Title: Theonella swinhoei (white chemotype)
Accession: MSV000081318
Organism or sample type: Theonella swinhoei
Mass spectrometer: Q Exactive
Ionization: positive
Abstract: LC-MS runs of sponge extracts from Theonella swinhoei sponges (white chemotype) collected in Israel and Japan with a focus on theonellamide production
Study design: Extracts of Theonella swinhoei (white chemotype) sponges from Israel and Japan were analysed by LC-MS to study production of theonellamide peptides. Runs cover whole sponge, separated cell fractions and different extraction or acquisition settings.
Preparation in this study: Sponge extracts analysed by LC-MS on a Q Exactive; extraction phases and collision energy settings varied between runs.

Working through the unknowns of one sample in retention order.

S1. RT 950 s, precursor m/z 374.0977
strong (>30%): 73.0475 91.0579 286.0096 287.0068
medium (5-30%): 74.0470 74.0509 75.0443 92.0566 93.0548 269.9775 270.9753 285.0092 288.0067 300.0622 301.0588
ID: Reads as metal adduct ion.

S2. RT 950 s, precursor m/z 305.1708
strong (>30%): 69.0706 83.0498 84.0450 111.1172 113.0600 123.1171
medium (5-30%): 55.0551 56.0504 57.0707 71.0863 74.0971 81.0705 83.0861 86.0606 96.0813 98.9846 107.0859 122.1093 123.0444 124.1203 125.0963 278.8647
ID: Small ions: 125.0963 C8H13O+, 123.1171 C9H15+, 123.0444 C7H7O2+, 113.0600 C6H9O2+, 111.1172 C8H15+, 107.0859 C8H11+, 96.0813 C6H10N+, 86.0606 C4H8NO+, 84.0450 C4H6NO+, 83.0861 C6H11+, 83.0498 C5H7O+, 81.0705 C6H9+, 74.0971 C4H12N+, 71.0863 C5H11+, 69.0706 C5H9+, 57.0707 C4H9+. Commonly read as 84.0450 (glutamate or glutamine fragment), though other structures fit.

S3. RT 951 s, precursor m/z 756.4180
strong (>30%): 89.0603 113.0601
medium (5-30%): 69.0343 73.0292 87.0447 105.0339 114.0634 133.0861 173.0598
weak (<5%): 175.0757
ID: Small ions: 133.0861 C6H13O3+, 113.0601 C6H9O2+, 89.0603 C4H9O2+, 87.0447 C4H7O2+, 73.0292 C3H5O2+, 69.0343 C4H5O+. Commonly read as 133.0861 (polyethylene glycol unit), 89.0603 (polyethylene glycol unit), though other structures fit.

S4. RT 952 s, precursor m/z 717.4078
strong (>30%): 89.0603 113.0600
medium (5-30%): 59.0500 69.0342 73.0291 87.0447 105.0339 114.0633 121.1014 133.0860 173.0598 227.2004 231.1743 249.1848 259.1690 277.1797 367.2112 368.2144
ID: Small ions: 121.1014 C9H13+, 113.0600 C6H9O2+, 89.0603 C4H9O2+, 87.0447 C4H7O2+, 73.0291 C3H5O2+, 69.0342 C4H5O+, 59.0500 C3H7O+. Commonly read as 89.0603 (polyethylene glycol unit), though other structures fit.

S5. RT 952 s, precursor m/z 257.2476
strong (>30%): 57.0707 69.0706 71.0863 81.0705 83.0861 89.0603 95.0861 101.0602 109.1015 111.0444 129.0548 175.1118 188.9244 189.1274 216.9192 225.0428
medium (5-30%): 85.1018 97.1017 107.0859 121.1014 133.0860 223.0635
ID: Small ions: 101.0602 C5H9O2+, 97.1017 C7H13+, 89.0603 C4H9O2+, 85.1018 C6H13+, 83.0861 C6H11+, 71.0863 C5H11+, 69.0706 C5H9+, 57.0707 C4H9+. Commonly read as 89.0603 (polyethylene glycol unit), though other structures fit.

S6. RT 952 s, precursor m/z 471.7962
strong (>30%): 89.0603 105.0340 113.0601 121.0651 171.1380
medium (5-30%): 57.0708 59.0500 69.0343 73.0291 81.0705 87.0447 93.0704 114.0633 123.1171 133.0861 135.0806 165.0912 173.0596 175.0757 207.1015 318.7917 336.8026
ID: Small ions: 135.0806 C9H11O+, 123.1171 C9H15+, 121.0651 C8H9O+, 113.0601 C6H9O2+, 93.0704 C7H9+, 89.0603 C4H9O2+, 87.0447 C4H7O2+, 81.0705 C6H9+, 73.0291 C3H5O2+, 69.0343 C4H5O+, 59.0500 C3H7O+. Commonly read as 89.0603 (polyethylene glycol unit), though other structures fit.

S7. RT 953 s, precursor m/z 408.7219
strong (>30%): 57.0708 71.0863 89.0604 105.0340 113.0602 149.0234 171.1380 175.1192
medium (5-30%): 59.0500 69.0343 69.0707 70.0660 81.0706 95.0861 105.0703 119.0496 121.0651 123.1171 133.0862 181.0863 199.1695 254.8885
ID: Small ions: 133.0862 C6H13O3+, 123.1171 C9H15+, 121.0651 C8H9O+, 113.0602 C6H9O2+, 105.0703 C8H9+, 95.0861 C7H11+, 89.0604 C4H9O2+, 81.0706 C6H9+, 71.0863 C5H11+, 70.0660 C4H8N+, 69.0707 C5H9+, 69.0343 C4H5O+. Commonly read as 133.0862 (polyethylene glycol unit), 89.0604 (polyethylene glycol unit), 70.0660 (proline immonium), though other structures fit.

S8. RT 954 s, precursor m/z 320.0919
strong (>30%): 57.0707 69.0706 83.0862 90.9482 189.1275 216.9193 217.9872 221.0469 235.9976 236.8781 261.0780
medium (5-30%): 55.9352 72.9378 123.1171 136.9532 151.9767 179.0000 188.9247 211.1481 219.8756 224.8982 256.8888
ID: Likely iron adduct ion: FeC13H23NO3Na+.

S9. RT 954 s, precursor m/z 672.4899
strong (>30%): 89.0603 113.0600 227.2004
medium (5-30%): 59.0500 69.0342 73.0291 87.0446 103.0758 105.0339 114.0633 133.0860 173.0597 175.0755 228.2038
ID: Small ions: 113.0600 C6H9O2+, 103.0758 C5H11O2+, 89.0603 C4H9O2+, 87.0446 C4H7O2+, 73.0291 C3H5O2+, 69.0342 C4H5O+, 59.0500 C3H7O+. Commonly read as 89.0603 (polyethylene glycol unit), though other structures fit.

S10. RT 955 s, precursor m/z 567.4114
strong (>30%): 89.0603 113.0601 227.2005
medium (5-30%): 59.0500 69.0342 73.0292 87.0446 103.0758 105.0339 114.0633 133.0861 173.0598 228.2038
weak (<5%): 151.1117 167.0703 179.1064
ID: Small ions: 113.0601 C6H9O2+, 103.0758 C5H11O2+, 89.0603 C4H9O2+, 87.0446 C4H7O2+, 73.0292 C3H5O2+, 69.0342 C4H5O+, 59.0500 C3H7O+. Commonly read as 89.0603 (polyethylene glycol unit), though other structures fit.

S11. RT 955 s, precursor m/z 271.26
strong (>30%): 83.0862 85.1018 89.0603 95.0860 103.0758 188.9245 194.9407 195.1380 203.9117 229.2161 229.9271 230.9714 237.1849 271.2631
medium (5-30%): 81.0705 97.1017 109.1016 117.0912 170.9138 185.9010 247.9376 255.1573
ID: No confident match or formula.

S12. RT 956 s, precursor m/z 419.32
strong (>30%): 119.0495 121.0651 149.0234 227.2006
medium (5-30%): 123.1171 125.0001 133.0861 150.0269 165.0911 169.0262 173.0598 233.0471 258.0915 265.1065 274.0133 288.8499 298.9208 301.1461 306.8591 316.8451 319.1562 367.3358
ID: Small ions: 133.0861 C6H13O3+, 123.1171 C9H15+, 121.0651 C8H9O+. Commonly read as 133.0861 (polyethylene glycol unit), though other structures fit.

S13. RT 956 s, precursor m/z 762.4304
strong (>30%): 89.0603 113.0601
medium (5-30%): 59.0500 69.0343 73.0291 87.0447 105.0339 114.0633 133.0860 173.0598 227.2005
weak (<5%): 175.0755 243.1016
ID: Small ions: 113.0601 C6H9O2+, 89.0603 C4H9O2+, 87.0447 C4H7O2+, 73.0291 C3H5O2+, 69.0343 C4H5O+, 59.0500 C3H7O+. Commonly read as 89.0603 (polyethylene glycol unit), though other structures fit.

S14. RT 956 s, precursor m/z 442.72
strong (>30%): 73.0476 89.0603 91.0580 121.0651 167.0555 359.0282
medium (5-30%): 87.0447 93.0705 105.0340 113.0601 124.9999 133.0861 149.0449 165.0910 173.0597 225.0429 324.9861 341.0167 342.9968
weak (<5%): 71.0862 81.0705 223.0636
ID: Small ions: 133.0861 C6H13O3+, 121.0651 C8H9O+, 113.0601 C6H9O2+, 93.0705 C7H9+, 89.0603 C4H9O2+, 87.0447 C4H7O2+. Commonly read as 89.0603 (polyethylene glycol unit), though other structures fit.

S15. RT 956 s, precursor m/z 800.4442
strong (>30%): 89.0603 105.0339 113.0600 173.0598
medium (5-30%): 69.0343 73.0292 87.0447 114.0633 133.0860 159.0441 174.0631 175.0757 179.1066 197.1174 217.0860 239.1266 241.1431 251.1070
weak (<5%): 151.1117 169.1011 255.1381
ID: Small ions: 113.0600 C6H9O2+, 89.0603 C4H9O2+, 87.0447 C4H7O2+, 73.0292 C3H5O2+, 69.0343 C4H5O+. Commonly read as 89.0603 (polyethylene glycol unit), though other structures fit.

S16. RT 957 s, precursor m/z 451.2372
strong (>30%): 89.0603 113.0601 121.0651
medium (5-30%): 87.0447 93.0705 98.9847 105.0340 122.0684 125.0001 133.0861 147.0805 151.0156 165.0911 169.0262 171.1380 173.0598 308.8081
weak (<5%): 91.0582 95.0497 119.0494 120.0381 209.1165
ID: Small ions: 133.0861 C6H13O3+, 121.0651 C8H9O+, 113.0601 C6H9O2+, 93.0705 C7H9+, 89.0603 C4H9O2+, 87.0447 C4H7O2+. Commonly read as 133.0861 (polyethylene glycol unit), 89.0603 (polyethylene glycol unit), though other structures fit.

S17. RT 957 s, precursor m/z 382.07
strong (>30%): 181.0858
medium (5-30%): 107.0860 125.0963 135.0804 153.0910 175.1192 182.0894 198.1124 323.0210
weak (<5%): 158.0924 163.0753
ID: Small ions: 125.0963 C8H13O+, 107.0860 C8H11+.

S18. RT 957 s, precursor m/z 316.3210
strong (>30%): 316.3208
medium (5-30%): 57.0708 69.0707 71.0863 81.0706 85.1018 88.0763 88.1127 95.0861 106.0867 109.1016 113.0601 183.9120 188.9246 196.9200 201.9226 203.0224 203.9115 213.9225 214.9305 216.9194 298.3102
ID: Small ions: 113.0601 C6H9O2+, 109.1016 C8H13+, 106.0867 C4H12NO2+, 95.0861 C7H11+, 88.1127 C5H14N+, 88.0763 C4H10NO+, 85.1018 C6H13+, 81.0706 C6H9+, 71.0863 C5H11+, 69.0707 C5H9+.

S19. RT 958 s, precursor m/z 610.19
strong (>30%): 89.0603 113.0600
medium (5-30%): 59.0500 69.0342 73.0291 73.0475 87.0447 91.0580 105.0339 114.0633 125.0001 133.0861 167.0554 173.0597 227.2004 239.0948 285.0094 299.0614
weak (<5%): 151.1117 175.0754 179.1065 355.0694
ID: Small ions: 113.0600 C6H9O2+, 89.0603 C4H9O2+, 87.0447 C4H7O2+, 73.0291 C3H5O2+, 69.0342 C4H5O+, 59.0500 C3H7O+. Commonly read as 89.0603 (polyethylene glycol unit), though other structures fit.

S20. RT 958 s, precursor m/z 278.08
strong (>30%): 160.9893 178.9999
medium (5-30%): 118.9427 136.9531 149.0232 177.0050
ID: Reads as metal adduct ion.

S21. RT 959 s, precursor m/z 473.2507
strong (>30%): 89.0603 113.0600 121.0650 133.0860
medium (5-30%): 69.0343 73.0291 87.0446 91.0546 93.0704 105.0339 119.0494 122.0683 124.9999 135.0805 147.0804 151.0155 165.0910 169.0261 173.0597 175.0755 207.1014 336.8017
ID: Small ions: 121.0650 C8H9O+, 113.0600 C6H9O2+, 93.0704 C7H9+, 91.0546 C7H7+, 89.0603 C4H9O2+, 87.0446 C4H7O2+, 73.0291 C3H5O2+, 69.0343 C4H5O+. Commonly read as 89.0603 (polyethylene glycol unit), though other structures fit.

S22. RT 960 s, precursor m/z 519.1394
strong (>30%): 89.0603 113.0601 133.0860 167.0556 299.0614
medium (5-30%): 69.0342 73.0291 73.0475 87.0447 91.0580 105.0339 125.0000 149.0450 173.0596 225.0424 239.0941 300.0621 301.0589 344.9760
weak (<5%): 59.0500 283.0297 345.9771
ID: Reads as metal adduct ion.
